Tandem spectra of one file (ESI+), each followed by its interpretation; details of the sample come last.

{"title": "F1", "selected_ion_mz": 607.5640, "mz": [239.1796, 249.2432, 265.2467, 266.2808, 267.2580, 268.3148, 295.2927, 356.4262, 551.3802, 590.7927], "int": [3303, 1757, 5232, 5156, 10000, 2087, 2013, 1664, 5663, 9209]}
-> Ion formula C39H75O4+; adduct and structure open. A better scan would help confirm this. Retention time: 72.6 min.

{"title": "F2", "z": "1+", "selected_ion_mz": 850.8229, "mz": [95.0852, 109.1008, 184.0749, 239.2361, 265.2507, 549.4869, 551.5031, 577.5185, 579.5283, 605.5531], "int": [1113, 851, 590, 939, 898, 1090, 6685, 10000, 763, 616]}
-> Tentative composition C54H108NO5+. A better scan would help confirm this. Much of the strong signal is not assigned to this ion. Retention time: 72.7 min.

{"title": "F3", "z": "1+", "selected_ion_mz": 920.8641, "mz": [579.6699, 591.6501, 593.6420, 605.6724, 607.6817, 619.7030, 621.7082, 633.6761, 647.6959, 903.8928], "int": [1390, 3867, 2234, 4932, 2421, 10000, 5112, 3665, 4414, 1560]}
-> Tentative composition C58H114NO6+. Retention time: 72.8 min.

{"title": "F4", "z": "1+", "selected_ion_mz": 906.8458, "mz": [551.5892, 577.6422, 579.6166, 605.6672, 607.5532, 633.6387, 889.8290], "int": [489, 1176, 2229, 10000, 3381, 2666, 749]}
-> Tentative composition C57H112NO6+. Retention time: 72.5 min.

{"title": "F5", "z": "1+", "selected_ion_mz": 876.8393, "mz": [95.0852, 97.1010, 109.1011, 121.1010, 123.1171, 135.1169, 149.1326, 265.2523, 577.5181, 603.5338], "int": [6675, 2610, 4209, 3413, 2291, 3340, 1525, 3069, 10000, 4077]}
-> Small ions: 149.1326 C11H17+, 135.1169 C10H15+, 123.1171 C9H15+, 121.1010 C9H13+, 109.1011 C8H13+, 97.1010 C7H13+, 95.0852 C7H11+. No confident formula. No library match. Retention time: 72.7 min.

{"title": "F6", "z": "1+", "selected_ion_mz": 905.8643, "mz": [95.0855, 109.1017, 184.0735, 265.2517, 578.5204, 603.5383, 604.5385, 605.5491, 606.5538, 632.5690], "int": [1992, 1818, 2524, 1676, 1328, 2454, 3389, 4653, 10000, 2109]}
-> Tentative composition C57H113N2O5+. A better scan would help confirm this. Retention time: 73.0 min.

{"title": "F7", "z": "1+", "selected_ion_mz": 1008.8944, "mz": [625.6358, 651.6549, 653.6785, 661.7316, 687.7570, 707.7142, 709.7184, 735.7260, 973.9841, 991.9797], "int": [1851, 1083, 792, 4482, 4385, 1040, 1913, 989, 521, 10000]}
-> Tentative composition C65H118NO6+. Retention time: 72.6 min.

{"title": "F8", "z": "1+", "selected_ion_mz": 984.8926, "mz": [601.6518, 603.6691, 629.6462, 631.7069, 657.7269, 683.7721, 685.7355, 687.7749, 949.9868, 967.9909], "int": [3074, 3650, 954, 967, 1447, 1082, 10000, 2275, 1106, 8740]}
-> Tentative composition C63H118NO6+. A better scan would help confirm this. Retention time: 72.6 min.

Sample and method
Source: Homo sapiens
Instrument: LTQ Orbitrap Velos
Time: 0 hours
Method: lipidomics, positive mode
Treatment: MERS-CoV expressing RFP infection
Material: Calu-3 2B4 cells
Data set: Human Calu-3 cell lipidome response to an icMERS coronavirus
